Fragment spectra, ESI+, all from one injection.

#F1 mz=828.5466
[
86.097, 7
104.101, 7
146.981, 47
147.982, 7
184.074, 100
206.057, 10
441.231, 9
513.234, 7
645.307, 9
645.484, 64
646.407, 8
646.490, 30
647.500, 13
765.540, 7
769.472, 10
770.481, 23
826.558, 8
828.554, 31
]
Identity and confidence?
Best ion formula, uncertain: C46H80NNaO8P+. Likely class: Glycerophospholipids. This scan alone may not settle the call. Estimated probability 0.84. Elutes at 6.1 min.
Fragment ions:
- 86.097 C5H12N+
- 146.981 C2H5NaO4P+
- 770.481 C43H72NaO8P+•
- 828.554 precursor

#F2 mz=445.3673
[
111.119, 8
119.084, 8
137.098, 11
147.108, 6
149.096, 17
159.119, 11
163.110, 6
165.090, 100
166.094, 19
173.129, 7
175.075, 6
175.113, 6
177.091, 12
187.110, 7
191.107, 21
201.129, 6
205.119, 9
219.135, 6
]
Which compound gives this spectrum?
C29H49O3+; most likely C29H48O3 as [M+H]+. No structure assigned. Likely class: Prenol lipids. Estimated probability 0.78. Elutes at 6.1 min.
Fragment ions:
- 149.096 C10H13O+
- 165.090 C10H13O2+
- 175.075 C11H11O2+
- 175.113 C12H15O+
- 177.091 C11H13O2+
- 187.110 C13H15O+
- 191.107 C12H15O2+

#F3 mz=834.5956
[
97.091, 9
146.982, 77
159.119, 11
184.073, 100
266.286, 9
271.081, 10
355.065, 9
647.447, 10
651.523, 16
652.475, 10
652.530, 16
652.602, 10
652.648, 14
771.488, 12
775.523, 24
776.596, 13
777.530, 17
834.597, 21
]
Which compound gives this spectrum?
Likely the lipid PC 40:6 (C48H84NO8P, [M+H]+). This scan alone may not settle the call. Estimated probability 0.81. Elutes at 6.2 min.
Fragment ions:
- 184.073 C5H15NO4P+
- 652.602 C44H78NO2+
- 652.648 C46H84O+•
- 775.523 C45H76O8P+
- 776.596 C46H83NO6P+
- 777.530 C44H76NO8P+•
- 834.597 precursor

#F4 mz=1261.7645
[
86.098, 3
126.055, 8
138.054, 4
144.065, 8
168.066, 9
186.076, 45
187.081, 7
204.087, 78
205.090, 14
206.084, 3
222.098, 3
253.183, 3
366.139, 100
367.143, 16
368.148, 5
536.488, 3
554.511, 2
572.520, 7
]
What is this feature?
By mass alone: 168.066 C8H10NO3+, 144.065 C6H10NO3+, 126.055 C6H8NO2+. Formula: undetermined. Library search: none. Elutes at 6.2 min.

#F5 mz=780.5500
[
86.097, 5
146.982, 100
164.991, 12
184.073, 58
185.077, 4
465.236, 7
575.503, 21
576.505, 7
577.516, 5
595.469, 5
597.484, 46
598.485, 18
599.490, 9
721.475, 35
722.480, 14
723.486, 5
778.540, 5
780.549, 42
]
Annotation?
Tentatively the lipid PC 34:2 (C42H80NO8P, [M+Na]+). Estimated probability 0.59. Elutes at 6.2 min.
Fragment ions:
- 86.097 C5H12N+
- 146.982 C2H5NaO4P+
- 164.991 C2H7NaO5P+
- 465.236 C23H39NaO6P+
- 721.475 C39H71NaO8P+
- 780.549 precursor

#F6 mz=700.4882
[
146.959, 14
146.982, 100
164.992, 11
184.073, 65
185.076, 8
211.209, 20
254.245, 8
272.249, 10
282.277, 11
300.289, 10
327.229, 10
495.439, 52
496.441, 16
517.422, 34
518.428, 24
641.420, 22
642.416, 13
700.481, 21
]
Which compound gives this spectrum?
Likely the lipid PC 28:0 (C36H72NO8P, [M+Na]+). Estimated probability 0.90. Elutes at 6.3 min.
Fragment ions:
- 146.982 C2H5NaO4P+
- 164.992 C2H7NaO5P+
- 300.289 C18H38NO2+
- 700.481 precursor

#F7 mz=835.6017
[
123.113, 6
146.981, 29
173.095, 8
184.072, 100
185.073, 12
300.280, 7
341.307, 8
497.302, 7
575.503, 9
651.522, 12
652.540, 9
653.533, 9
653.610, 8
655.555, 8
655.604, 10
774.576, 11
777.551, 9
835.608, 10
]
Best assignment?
Likely the lipid PC 40:6 (C48H84NO8P, [M+H]+). What was isolated is the M+1 isotope of that ion. Estimated probability 0.82. Elutes at 6.3 min.

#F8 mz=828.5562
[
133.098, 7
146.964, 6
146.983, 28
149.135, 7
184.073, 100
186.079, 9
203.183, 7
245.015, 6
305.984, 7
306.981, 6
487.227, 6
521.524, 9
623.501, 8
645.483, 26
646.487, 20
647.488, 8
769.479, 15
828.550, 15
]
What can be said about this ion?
Best ion formula, uncertain: C46H80NNaO8P+. Likely class: Glycerophospholipids. This scan alone may not settle the call. Estimated probability 0.80. Elutes at 6.6 min.
Fragment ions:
- 146.983 C4H4O4P+
- 769.479 C43H71NaO8P+
- 828.550 precursor

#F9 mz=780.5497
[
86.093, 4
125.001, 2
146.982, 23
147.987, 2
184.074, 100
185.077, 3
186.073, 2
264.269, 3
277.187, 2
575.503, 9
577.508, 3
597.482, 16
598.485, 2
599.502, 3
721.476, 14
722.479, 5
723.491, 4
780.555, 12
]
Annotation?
Best ion formula, uncertain: C42H80NNaO8P+. Likely class: Glycerophospholipids. Estimated probability 0.62. Elutes at 6.6 min.
Fragment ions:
- 146.982 C2H5NaO4P+
- 721.476 C39H71NaO8P+

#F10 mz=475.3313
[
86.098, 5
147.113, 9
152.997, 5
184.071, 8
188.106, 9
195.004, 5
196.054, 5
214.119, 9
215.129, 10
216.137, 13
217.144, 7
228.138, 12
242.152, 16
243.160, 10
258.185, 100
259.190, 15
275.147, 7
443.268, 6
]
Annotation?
Best ion formula, uncertain: C31H43N2O2+. This scan alone may not settle the call. Estimated probability 0.73. Elutes at 6.8 min.
Fragment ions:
- 147.113 C6H15N2O2+
- 188.106 C12H14NO+
- 228.138 C15H18NO+
- 242.152 C16H20NO+
- 258.185 C17H24NO+

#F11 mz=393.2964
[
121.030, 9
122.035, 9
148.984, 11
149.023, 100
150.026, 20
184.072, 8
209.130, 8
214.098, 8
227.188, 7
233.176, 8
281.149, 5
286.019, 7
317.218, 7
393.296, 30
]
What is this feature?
Best ion formula, uncertain: C22H42NaO4+. This scan alone may not settle the call. Elutes at 6.9 min.

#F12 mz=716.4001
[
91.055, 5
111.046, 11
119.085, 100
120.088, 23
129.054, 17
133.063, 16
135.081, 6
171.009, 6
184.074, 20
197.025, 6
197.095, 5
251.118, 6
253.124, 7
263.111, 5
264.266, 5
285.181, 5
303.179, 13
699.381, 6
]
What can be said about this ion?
By mass alone: 135.081 C9H11O+, 119.085 C9H11+, 91.055 C7H7+. Formula: undetermined. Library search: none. Elutes at 6.9 min.

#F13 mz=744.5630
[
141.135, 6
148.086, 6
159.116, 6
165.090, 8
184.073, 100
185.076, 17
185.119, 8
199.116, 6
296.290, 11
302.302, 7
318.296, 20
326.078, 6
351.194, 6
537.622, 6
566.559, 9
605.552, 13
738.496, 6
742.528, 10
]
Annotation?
Tentatively the lipid SM 35:4;O3 (C40H75N2O7P, [M+NH4]+). Estimated probability 0.56. Elutes at 6.9 min.
Fragment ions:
- 148.086 C8H10N3+
- 159.116 C12H15+
- 184.073 C5H15NO4P+
- 566.559 C35H72N3O2+

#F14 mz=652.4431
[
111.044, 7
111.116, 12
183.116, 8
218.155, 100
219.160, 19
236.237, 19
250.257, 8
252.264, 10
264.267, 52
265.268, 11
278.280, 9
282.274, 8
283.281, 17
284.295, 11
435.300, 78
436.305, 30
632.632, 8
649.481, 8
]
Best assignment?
Candidate ion formulas, none certain: C36H62NO9+ 0.16. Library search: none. Elutes at 7.0 min.

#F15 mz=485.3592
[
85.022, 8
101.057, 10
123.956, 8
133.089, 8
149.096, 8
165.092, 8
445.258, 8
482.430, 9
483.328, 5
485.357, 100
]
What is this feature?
Ion formula C29H50NaO4+; adduct and structure open. Another ion of the same compound would help confirm this. Elutes at 7.0 min.

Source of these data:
Organism: Mus musculus
MS platform: impact
Material: feces
Genotype: ApoE knockout
Data set: ApoE-Knockout Mice Hypoxia Antibiotics
